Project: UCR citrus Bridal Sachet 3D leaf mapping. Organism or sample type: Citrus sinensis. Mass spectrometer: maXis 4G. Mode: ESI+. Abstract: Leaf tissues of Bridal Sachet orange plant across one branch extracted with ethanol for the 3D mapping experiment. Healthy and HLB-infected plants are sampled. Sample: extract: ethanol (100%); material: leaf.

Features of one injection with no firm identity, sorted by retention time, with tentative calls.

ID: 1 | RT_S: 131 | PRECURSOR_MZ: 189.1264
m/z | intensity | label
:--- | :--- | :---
189.128 | 1000 | C13H17O+ precursor
147.116 | 207 | C11H15+ loss of C2H2O
171.121 | 141 | 
145.101 | 79 | C11H13+ loss of C2H4O
85.064 | 56 | C5H9O+
144.093 | 44 | 
132.088 | 43 | 
160.086 | 39 | 
156.099 | 37 | 
125.959 | 35 | 
165.973 | 31 | 
174.109 | 23 | 
Interpretation: Ion formula probably C13H17O+.
Structure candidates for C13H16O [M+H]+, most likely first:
- hexacyclo[6.5.0.02,6.03,11.05,10.09,12]tridecan-1-ol, OC12CC3C4C5CC6C(CC1C3C64)C52, p=20%
- 1-(5,6-dimethyl-4,7-dihydro-1H-inden-2-yl)ethanone, CC(=O)C1=CC2=C(C1)CC(C)=C(C)C2, p=4%
- 3-(2,4,6-trimethylphenyl)cyclobutan-1-one, Cc1cc(C)c(C2CC(=O)C2)c(C)c1, p=4%
- 4-(3,4,5-trimethylphenyl)but-3-en-2-one, CC(=O)C=Cc1cc(C)c(C)c(C)c1, p=3%
- not listed, p=69%

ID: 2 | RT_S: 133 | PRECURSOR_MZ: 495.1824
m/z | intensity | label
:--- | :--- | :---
495.183 | 1000 | C24H31O11+ precursor
289.052 | 677 | C11H13O9+
311.149 | 388 | C16H23O6+
121.098 | 186 | 
147.117 | 140 | C11H15+
287.034 | 137 | 
237.030 | 124 | 
315.178 | 124 | C16H27O6+
167.107 | 121 | C10H15O2+
312.156 | 112 | 
175.151 | 99 | 
149.095 | 96 | C10H13O+
411.164 | 96 | C20H27O9+ loss of C4H4O2
243.044 | 93 | 
260.107 | 93 | 
85.027 | 90 | C4H5O2+
91.056 | 87 | 
122.101 | 81 | 
223.052 | 81 | 
323.134 | 81 | C13H23O9+
417.045 | 78 | 
122.082 | 75 | 
196.106 | 75 | 
248.040 | 75 | 
371.053 | 75 | 
136.074 | 71 | 
87.047 | 68 | 
225.142 | 68 | 
231.131 | 68 | 
236.983 | 68 | 
347.118 | 68 | 
438.533 | 68 | 
488.119 | 68 | 
177.092 | 65 | C11H13O2+
207.124 | 65 | 
444.184 | 65 | 
Interpretation: Ion formula probably C24H31O11+. This scan alone may not settle the call.

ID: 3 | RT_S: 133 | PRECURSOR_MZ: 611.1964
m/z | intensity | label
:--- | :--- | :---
303.086 | 1000 | C16H15O6+
465.135 | 217 | C22H25O11+
129.055 | 163 | C6H9O3+
449.140 | 152 | C22H25O10+
147.064 | 136 | C6H11O4+
177.053 | 129 | C10H9O3+
85.026 | 106 | 
431.145 | 105 | C26H23O6+
304.081 | 99 | 
153.015 | 92 | 
345.091 | 56 | 
413.143 | 49 | C19H25O10+
465.197 | 49 | 
372.100 | 48 | 
147.043 | 46 | C9H7O2+
364.035 | 46 | 
286.088 | 43 | 
467.138 | 43 | 
251.134 | 42 | 
120.057 | 41 | 
179.038 | 41 | 
398.094 | 41 | 
493.972 | 41 | 
344.094 | 39 | 
345.158 | 38 | 
497.097 | 35 | 
558.209 | 34 | 
609.332 | 34 | 
263.050 | 33 | 
312.150 | 33 | 
432.108 | 33 | 
476.075 | 33 | 
525.341 | 33 | 
369.112 | 31 | 
447.221 | 31 | 
457.138 | 31 | 
Interpretation: [M+H]+ of C28H34O15; probably Hesperidin, COc1ccc(C2CC(=O)c3c(O)cc(OC4OC(COC5OC(C)C(O)C(O)C5O)C(O)C(O)C4O)cc3O2)cc1O or a near isomer.
Structure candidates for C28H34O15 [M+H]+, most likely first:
- Hesperidin, COc1ccc(C2CC(=O)c3c(O)cc(OC4OC(COC5OC(C)C(O)C(O)C5O)C(O)C(O)C4O)cc3O2)cc1O, p=46%
- Neohesperidin, COc1ccc(C2CC(=O)c3c(O)cc(OC4OC(CO)C(O)C(O)C4OC4OC(C)C(O)C(O)C4O)cc3O2)cc1O, p=4%
- COc1ccc(C=CC(=O)c2c(O)cc(OC3OC(CO)C(O)C(O)C3OC3OC(C)C(O)C(O)C3O)cc2O)cc1O, p=4%
- not listed, p=46%

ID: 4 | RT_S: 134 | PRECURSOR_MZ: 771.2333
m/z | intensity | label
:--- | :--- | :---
343.079 | 1000 | C18H15O7+
313.069 | 699 | C17H13O6+
367.083 | 447 | 
427.100 | 442 | C22H19O9+
397.091 | 385 | C21H17O8+
445.114 | 294 | 
753.238 | 294 | 
409.082 | 254 | 
344.084 | 244 | 
771.226 | 235 | C34H43O20+ precursor
463.120 | 203 | C22H23O11+
314.077 | 193 | 
607.164 | 183 | 
368.084 | 153 | 
446.105 | 151 | 
339.092 | 146 | C12H19O11+
379.078 | 143 | C21H15O7+
625.167 | 136 | 
329.064 | 131 | C17H13O7+
353.105 | 126 | C13H21O11+
428.103 | 126 | 
505.102 | 109 | C16H25O18+
325.067 | 106 | C18H13O6+
754.218 | 106 | 
610.181 | 99 | 
651.199 | 96 | 
410.090 | 94 | 
725.186 | 94 | C32H37O19+ loss of C2H6O
559.153 | 91 | 
137.057 | 84 | 
301.081 | 84 | 
303.083 | 84 | C16H15O6+
371.110 | 84 | C20H19O7+
376.057 | 81 | 
464.117 | 81 | 
535.138 | 79 | C25H27O13+
Interpretation: Tentatively 7-O-[alpha-rhamnosyl-(1->2)-glucosyl]isoscoparin, COc1cc(-c2cc(=O)c3c(O)c(C4OC(CO)C(O)C(O)C4O)c(OC4OC(CO)C(O)C(O)C4OC4OC(C)C(O)C(O)C4O)cc3o2)ccc1O or a related isomer (C34H42O20, [M+H]+). Class: Flavonoids.

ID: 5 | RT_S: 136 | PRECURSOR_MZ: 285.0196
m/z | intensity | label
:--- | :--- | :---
156.010 | 1000 | C6H6NO2S+ from *S(=O)(=O)c1ccc(N)cc1
285.018 | 533 | C10H10ClN4O2S+ precursor
108.043 | 317 | C6H6NO+
157.014 | 77 | 
155.988 | 70 | 
245.044 | 48 | 
96.045 | 40 | C5H6NO+
130.019 | 38 | 
Interpretation: Likely Sulfachloropyridazine, Nc1ccc(S(=O)(=O)Nc2ccc(Cl)nn2)cc1 (C10H9ClN4O2S, [M+H]+). Class: Benzene and substituted derivatives.
Structure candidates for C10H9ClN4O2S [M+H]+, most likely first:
- Sulfachloropyridazine, Nc1ccc(S(=O)(=O)Nc2ccc(Cl)nn2)cc1, p=80%
- Sulfaclozine, Nc1ccc(S(=O)(=O)Nc2cncc(Cl)n2)cc1, p=5%
- not listed, p=15%

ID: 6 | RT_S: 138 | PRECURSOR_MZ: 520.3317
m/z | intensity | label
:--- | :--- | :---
503.304 | 1000 | C22H47O12+ loss of NH3
520.333 | 642 | C22H50NO12+ precursor
207.063 | 399 | C11H11O4+
504.314 | 343 | 
177.109 | 340 | 
89.058 | 206 | C4H9O2+
133.085 | 199 | C6H13O3+
498.496 | 181 | 
396.022 | 115 | 
397.094 | 112 | 
251.032 | 109 | 
483.022 | 109 | 
176.024 | 100 | 
415.282 | 100 | 
229.032 | 97 | C9H9O7+
485.347 | 97 | 
83.041 | 93 | 
217.164 | 93 | 
443.110 | 93 | 
368.054 | 90 | 
505.303 | 90 | 
265.171 | 87 | 
149.068 | 84 | 
269.135 | 84 | 
309.174 | 84 | 
507.996 | 81 | 
219.100 | 78 | C13H15O3+
134.088 | 75 | 
136.046 | 75 | 
313.059 | 75 | 
441.027 | 75 | 
516.493 | 75 | 
161.019 | 72 | 
175.035 | 72 | 
340.223 | 72 | 
97.028 | 69 | C5H5O2+
Interpretation: [M+NH4]+ of C22H46O12; best candidate, uncertain: undecaethylene glycol, OCCOCCOCCOCCOCCOCCOCCOCCOCCOCCOCCO. This scan alone may not settle the call.
Structure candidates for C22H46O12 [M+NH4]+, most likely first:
- undecaethylene glycol, OCCOCCOCCOCCOCCOCCOCCOCCOCCOCCOCCO, p=56%
- not listed, p=44%

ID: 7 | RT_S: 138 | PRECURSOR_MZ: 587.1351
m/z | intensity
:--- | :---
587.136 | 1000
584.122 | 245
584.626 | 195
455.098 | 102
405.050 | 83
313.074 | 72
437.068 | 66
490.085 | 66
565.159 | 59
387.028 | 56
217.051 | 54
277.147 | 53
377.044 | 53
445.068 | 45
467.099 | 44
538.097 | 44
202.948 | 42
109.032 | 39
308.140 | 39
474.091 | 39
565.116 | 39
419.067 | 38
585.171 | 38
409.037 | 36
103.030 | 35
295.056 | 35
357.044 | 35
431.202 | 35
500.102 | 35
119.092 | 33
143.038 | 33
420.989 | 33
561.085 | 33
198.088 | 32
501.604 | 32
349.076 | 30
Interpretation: Ion formula probably C26H28NaO14+. This scan alone may not settle the call.

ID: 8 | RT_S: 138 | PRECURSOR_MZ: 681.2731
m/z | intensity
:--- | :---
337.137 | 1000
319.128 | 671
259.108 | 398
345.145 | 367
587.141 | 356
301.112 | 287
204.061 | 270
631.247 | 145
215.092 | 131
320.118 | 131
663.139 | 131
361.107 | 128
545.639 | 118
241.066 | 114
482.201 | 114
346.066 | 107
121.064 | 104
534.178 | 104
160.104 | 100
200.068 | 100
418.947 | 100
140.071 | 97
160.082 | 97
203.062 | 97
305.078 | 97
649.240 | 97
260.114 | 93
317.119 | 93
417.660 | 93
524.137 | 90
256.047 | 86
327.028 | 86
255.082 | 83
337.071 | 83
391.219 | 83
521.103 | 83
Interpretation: Ion formula probably C33H45O15+. Much of the strong signal is not assigned to this ion.

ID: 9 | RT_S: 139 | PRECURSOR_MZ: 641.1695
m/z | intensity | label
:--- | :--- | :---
317.063 | 1000 | C16H13O7+
318.068 | 141 | 
565.146 | 112 | 
177.056 | 99 | C10H9O3+
160.081 | 86 | 
275.173 | 86 | 
639.210 | 84 | 
573.173 | 78 | 
278.111 | 76 | 
356.129 | 76 | 
303.053 | 70 | C8H15O12+
211.124 | 68 | 
237.021 | 68 | C7H9O9+
369.068 | 68 | C12H17O13+
400.125 | 68 | 
416.100 | 68 | 
190.991 | 65 | 
246.060 | 65 | 
341.076 | 65 | 
425.231 | 65 | 
477.176 | 65 | C24H29O10+
479.125 | 65 | 
118.083 | 63 | 
127.034 | 63 | 
281.108 | 63 | 
486.134 | 63 | 
258.053 | 60 | 
285.175 | 60 | 
463.238 | 60 | 
638.370 | 60 | 
639.311 | 60 | 
203.041 | 57 | 
133.088 | 55 | 
167.034 | 55 | C8H7O4+
333.066 | 52 | 
411.107 | 52 | C22H19O8+
Interpretation: [M+H]+ of C28H32O17; probably Isorhamnetin-3,7-di-O-glucoside, COc1cc(-c2oc3cc(OC4OC(CO)C(O)C(O)C4O)cc(O)c3c(=O)c2OC2OC(CO)C(O)C(O)C2O)ccc1O or a near isomer. Class: Flavonoids.

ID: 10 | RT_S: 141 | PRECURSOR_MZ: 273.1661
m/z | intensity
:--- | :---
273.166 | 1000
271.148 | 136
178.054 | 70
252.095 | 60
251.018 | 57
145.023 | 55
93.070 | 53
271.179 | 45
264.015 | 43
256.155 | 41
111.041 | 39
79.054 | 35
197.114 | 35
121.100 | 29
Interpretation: Composition C12H26NaO5+; not identified further. This ion alone may not settle the call.

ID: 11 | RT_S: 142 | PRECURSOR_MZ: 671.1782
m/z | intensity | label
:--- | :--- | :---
347.074 | 1000 | C17H15O8+
332.051 | 266 | 
348.072 | 122 | 
317.033 | 62 | C8H13O13+
302.085 | 47 | 
331.038 | 45 | 
235.099 | 43 | 
85.026 | 40 | 
384.151 | 40 | 
656.931 | 39 | 
254.105 | 37 | 
499.141 | 36 | 
333.053 | 35 | 
613.630 | 35 | 
385.080 | 33 | 
Interpretation: C29H35O18+; most likely C29H34O18 as [M+H]+. No structure assigned.

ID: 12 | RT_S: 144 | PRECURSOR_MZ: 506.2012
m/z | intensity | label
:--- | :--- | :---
326.138 | 1000 | C19H20NO4+
177.053 | 377 | C10H9O3+
145.029 | 302 | C9H5O2+
344.142 | 214 | 
327.143 | 177 | 
149.060 | 141 | C9H9O2+
302.115 | 113 | 
302.993 | 101 | 
177.103 | 99 | 
328.153 | 93 | C19H22NO4+
119.087 | 85 | 
133.110 | 79 | 
175.114 | 79 | 
162.135 | 76 | 
300.984 | 76 | 
403.068 | 73 | 
466.139 | 73 | 
82.026 | 70 | 
311.150 | 68 | 
327.083 | 68 | C18H15O6+
164.074 | 65 | 
219.173 | 65 | C15H23O+
185.099 | 59 | 
206.107 | 59 | 
237.024 | 59 | C7H9O9+
461.100 | 59 | 
190.128 | 56 | 
188.111 | 54 | 
207.065 | 54 | C11H11O4+
271.041 | 54 | 
423.153 | 54 | 
424.140 | 54 | C23H22NO7+ loss of C2H10O3
504.246 | 54 | 
247.053 | 51 | 
368.105 | 51 | 
178.059 | 48 | 
Interpretation: C25H32NO10+; most likely C25H31NO10 as [M+H]+. No structure assigned. This scan alone may not settle the call.

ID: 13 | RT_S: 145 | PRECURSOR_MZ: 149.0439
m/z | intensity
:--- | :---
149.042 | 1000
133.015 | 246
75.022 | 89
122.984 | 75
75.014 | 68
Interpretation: Ion formula probably C4H6N4NaO+. This scan alone may not settle the call.

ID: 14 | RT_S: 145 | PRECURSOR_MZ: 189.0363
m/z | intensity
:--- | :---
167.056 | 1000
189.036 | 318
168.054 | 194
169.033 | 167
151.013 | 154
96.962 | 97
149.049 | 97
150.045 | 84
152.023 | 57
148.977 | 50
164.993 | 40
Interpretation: Reads as siloxane background ion.

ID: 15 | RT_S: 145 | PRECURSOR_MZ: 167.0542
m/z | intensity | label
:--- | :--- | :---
167.054 | 1000 | C5H11O6+ precursor
149.044 | 274 | C5H9O5+ loss of H2O
151.023 | 143 | C4H7O6+ loss of CH4
151.092 | 47 | 
131.053 | 35 | 
102.969 | 30 | 
140.952 | 30 | 
138.090 | 27 | 
116.063 | 25 | 
93.067 | 22 | 
158.029 | 20 | 
84.959 | 19 | 
124.082 | 18 | 
Interpretation: C5H11O6+; most likely C5H10O6 as [M+H]+. No structure assigned. This scan alone may not settle the call.
Structure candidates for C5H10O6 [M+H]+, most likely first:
- Xylonic acid, O=C(O)C(O)C(O)C(O)CO, p=24%
- Xylan,Birch, OC1OC(O)C(O)C(O)C1O, p=5%
- not listed, p=71%

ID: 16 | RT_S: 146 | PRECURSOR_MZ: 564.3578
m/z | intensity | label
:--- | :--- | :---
177.053 | 1000 | C10H9O3+
564.361 | 465 | C24H54NO13+ precursor
547.328 | 453 | C24H51O13+ loss of NH3
145.029 | 174 | C9H5O2+
313.078 | 166 | 
207.066 | 104 | C11H11O4+
369.130 | 84 | 
89.058 | 82 | 
548.342 | 82 | 
270.080 | 77 | C8H16NO9+
177.110 | 75 | C8H17O4+ from *CCOCCOCCOCCO
338.097 | 70 | 
404.117 | 70 | 
178.062 | 68 | 
284.069 | 66 | 
283.174 | 64 | C12H27O7+ from *OCCOCCOCCOCCOCCOCCO
367.136 | 61 | 
149.059 | 59 | C9H9O2+
183.059 | 59 | 
295.063 | 59 | C10H15O10+
337.075 | 59 | 
561.338 | 57 | 
196.032 | 54 | 
174.055 | 50 | C10H8NO2+
296.247 | 50 | 
515.116 | 50 | 
134.034 | 48 | 
147.047 | 47 | 
157.075 | 47 | 
266.150 | 47 | 
413.179 | 47 | 
359.054 | 45 | 
161.112 | 43 | 
117.030 | 41 | 
397.255 | 41 | 
275.134 | 39 | 
Interpretation: Likely dodecaethylene glycol, OCCOCCOCCOCCOCCOCCOCCOCCOCCOCCOCCOCCO (C24H50O13, [M+NH4]+). This scan alone may not settle the call.
Structure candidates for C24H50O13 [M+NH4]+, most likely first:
- dodecaethylene glycol, OCCOCCOCCOCCOCCOCCOCCOCCOCCOCCOCCOCCO, p=78%
- not listed, p=22%
